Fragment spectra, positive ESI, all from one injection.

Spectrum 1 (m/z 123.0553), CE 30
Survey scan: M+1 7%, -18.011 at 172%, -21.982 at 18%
80.050	133	C5H6N+ (loss of HNCO)
96.045	42	C5H6NO+ (loss of HCN)
106.029	12	C6H4NO+ (loss of NH3)
123.055	999	precursor
Annotation: [M+H]+ of C6H6N2O, probably Nicotinamide, NC(=O)c1cccnc1. Likely class: Pyridines and derivatives. Confidence 0.73. RT 18.1 min.
Ranked candidates for C6H6N2O [M+H]+: Nicotinamide, NC(=O)c1cccnc1 73%; none of these 27%

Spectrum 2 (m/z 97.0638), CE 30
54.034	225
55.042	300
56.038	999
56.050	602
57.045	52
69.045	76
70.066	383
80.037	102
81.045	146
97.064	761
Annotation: Fragments with one fitting formula: 81.045 C4H5N2+. The spectrum may be mixed. RT 23.1 min.

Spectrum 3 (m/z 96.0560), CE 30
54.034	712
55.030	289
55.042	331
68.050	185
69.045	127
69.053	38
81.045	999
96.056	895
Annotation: Fragments with one fitting formula: 81.045 C4H5N2+. The spectrum may be mixed. RT 23.1 min.

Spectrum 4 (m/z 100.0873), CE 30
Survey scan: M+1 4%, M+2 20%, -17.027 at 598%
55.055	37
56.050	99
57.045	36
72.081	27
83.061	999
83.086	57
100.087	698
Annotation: Mass differences fit NH3 to 83.061. Fragments with one fitting formula: 83.086 C6H11+, 83.061 C4H7N2+. RT 18.3 min.

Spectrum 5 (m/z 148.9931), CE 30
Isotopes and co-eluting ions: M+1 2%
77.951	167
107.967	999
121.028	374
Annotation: Likely inorganic or metal-containing ion. A better scan would help confirm this. Confidence 0.78. RT 22.2 min.

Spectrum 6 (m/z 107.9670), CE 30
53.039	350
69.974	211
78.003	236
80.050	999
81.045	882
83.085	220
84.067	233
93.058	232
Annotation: Not annotated. RT 20.0 min.

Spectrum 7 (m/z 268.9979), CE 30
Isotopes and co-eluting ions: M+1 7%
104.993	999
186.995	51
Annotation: Probably not a sample metabolite as such: salt cluster ion, C6H9O6Na4+. Confidence 0.97. RT 17.6 min.

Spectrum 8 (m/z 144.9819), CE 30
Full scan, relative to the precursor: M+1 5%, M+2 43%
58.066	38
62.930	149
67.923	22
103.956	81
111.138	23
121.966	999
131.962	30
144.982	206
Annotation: Likely inorganic or metal-containing ion. A better scan would help confirm this. Confidence 0.78. RT 18.9 min.

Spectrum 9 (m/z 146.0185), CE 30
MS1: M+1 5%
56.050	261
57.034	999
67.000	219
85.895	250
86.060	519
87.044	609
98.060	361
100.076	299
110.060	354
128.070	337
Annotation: Not annotated. RT 18.9 min.

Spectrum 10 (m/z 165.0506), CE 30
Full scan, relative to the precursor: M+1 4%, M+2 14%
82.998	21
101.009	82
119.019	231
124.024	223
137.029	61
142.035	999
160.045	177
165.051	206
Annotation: Probably not a sample metabolite as such: magnesium adduct ion, MgC6H9N2O2+. Confidence 0.94. RT 20.7 min.

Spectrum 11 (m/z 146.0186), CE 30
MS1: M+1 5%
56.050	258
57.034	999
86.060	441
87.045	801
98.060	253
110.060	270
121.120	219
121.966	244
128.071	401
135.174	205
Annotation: Unknown. RT 20.3 min.

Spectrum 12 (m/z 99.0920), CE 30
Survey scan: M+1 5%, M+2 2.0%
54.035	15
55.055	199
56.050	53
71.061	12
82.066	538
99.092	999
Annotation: Mass differences fit NH3 to 82.066. Fragments with one fitting formula: 82.066 C5H8N+. RT 17.4 min.

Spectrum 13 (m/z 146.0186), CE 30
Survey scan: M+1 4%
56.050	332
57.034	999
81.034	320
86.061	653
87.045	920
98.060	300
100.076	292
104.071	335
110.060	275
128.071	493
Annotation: No confident match or formula. RT 19.7 min.

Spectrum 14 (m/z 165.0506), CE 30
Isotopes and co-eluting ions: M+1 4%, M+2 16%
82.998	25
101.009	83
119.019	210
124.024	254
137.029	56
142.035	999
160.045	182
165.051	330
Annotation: Probably not a sample metabolite as such: magnesium adduct ion, MgC6H9N2O2+. Confidence 0.94. RT 21.2 min.

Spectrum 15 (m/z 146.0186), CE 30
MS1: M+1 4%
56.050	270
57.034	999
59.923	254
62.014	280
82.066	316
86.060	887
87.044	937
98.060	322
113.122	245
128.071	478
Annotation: Not annotated. RT 18.1 min.

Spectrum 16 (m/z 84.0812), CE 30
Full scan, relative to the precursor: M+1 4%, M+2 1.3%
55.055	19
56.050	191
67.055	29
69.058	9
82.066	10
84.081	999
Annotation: Mass differences fit NH3 to 67.055, C2H4 to 56.050. Fragments with one fitting formula: 82.066 C5H8N+. RT 18.1 min.

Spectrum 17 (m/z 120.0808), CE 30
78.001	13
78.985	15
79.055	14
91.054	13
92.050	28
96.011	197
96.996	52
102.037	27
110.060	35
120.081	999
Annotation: Ion formula probably C8H10N+. This spectrum alone may not be enough to confirm it. The spectrum may be mixed. RT 21.6 min.

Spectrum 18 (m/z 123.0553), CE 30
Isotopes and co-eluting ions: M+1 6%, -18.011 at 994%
78.034	7	C5H4N+ (loss of CH3NO)
80.050	144	C5H6N+ (loss of HNCO)
95.061	6	C5H7N2+ (loss of CO)
96.045	44	C5H6NO+ (loss of HCN)
106.029	16	C6H4NO+ (loss of NH3)
123.055	999	precursor
Annotation: [M+H]+ of C6H6N2O, probably Nicotinamide, NC(=O)c1cccnc1. Likely class: Pyridines and derivatives. Confidence 0.73. RT 22.2 min.
Ranked candidates for C6H6N2O [M+H]+: Nicotinamide, NC(=O)c1cccnc1 73%; none of these 27%

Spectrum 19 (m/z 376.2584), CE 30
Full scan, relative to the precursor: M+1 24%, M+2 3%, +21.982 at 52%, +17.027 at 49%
57.070	14	C4H9+ (*C(C)(C)C)
123.941	5
209.128	23	C11H17N2O2+
275.175	6
292.201	29	C16H26N3O2+ (*Nc1cc(NC(=O)C(C)(C)C)cc(NC(=O)C(C)(C)C)c1)
293.185	69	C16H25N2O3+ (loss of C5H9N)
302.186	88	C17H24N3O2+ (loss of C4H10O)
358.248	23
376.259	999	precursor
Annotation: [M+H]+ of C21H33N3O3, probably CC(C)(C)C(=O)Nc1cc(NC(=O)C(C)(C)C)cc(NC(=O)C(C)(C)C)c1. Likely class: Benzene and substituted derivatives. Confidence 0.76. RT 22.0 min.
Ranked candidates for C21H33N3O3 [M+H]+: CC(C)(C)C(=O)Nc1cc(NC(=O)C(C)(C)C)cc(NC(=O)C(C)(C)C)c1 76%; none of these 24%

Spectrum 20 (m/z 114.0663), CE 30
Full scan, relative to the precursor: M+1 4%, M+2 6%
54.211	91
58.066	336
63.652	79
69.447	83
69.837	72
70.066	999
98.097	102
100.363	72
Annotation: C4H8N3O+; most likely C4H7N3O as [M+H]+. No structure assigned. RT 21.5 min.

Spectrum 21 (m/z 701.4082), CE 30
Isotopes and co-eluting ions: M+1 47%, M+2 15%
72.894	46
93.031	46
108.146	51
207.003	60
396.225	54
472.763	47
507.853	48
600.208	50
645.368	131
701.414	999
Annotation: Composition C42H63KO4P+; not identified further. Another ion of the same compound would help confirm this. RT 22.2 min.

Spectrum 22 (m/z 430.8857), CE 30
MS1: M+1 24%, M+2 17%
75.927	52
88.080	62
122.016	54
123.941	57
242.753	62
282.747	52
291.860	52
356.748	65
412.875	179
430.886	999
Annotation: Likely inorganic or metal-containing ion. Confidence 0.65. RT 18.3 min.

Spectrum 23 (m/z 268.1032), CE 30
136.062	999	C5H6N5+ protonated adenine
268.104	55	precursor
Annotation: [M+H]+ of C10H13N5O4, probably Adenosine, Nc1ncnc2c1ncn2C1OC(CO)C(O)C1O. A better scan would help confirm this. Confidence 0.70. RT 23.0 min.
Ranked candidates for C10H13N5O4 [M+H]+: Adenosine, Nc1ncnc2c1ncn2C1OC(CO)C(O)C1O 70%; none of these 30%

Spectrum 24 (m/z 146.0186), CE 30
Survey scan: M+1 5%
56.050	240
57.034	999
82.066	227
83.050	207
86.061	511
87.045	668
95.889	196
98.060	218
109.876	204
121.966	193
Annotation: No confident match or formula. RT 17.7 min.

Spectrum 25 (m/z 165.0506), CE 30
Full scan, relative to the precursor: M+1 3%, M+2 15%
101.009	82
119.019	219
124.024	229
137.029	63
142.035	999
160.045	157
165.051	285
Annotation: Probably not a sample metabolite as such: magnesium adduct ion, MgC6H9N2O2+. Confidence 0.94. RT 18.1 min.

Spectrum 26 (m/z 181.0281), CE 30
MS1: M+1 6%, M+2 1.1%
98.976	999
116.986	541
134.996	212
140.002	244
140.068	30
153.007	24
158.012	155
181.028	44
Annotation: Probably not a sample metabolite as such: calcium adduct ion, CaC6H9N2O2+. Confidence 0.89. RT 18.7 min.

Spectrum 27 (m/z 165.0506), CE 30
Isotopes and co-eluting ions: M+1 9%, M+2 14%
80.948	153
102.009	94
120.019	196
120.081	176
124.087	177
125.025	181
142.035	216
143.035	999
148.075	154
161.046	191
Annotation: Probably not a sample metabolite as such: magnesium adduct ion, MgC6H9N2O2+. A better scan would help confirm this. Confidence 0.92. RT 19.9 min.

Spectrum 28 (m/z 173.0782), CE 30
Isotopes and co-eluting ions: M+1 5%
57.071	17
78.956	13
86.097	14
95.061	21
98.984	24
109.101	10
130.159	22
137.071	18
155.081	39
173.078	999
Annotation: Fragments with one fitting formula: 95.061 C5H7N2+. RT 19.7 min.

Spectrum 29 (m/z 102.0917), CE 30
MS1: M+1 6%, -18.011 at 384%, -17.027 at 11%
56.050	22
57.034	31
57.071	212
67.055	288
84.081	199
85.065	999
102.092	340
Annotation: Mass differences fit NH3 to 85.065, H2O to 84.081, H2O + NH3 to 67.055, CH3NO to 57.071. Fragments with one fitting formula: 85.065 C5H9O+, 84.081 C5H10N+. Possible markers: 84.081 (lysine or pipecolate immonium). RT 17.3 min.

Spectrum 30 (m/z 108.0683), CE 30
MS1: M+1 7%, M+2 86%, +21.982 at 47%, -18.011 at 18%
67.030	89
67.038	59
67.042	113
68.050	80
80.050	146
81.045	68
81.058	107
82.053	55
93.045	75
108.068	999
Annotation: Mass differences fit HCN to 81.058. Fragments with one fitting formula: 93.045 C5H5N2+, 81.045 C4H5N2+, 80.050 C5H6N+. RT 23.1 min.

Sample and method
Sample origin: Mus musculus
Mass spectrometer: Thermo Q Exactive HF-X Orbitrap
Study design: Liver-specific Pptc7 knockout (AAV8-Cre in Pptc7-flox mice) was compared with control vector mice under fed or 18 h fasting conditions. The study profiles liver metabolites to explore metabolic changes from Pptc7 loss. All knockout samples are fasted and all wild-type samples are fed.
Treatment: fed (control)
Genotype: wild type
Extract: acetonitrile/methanol/water 4/4/2
Material: Liver
Method: HILIC positive mode
Project: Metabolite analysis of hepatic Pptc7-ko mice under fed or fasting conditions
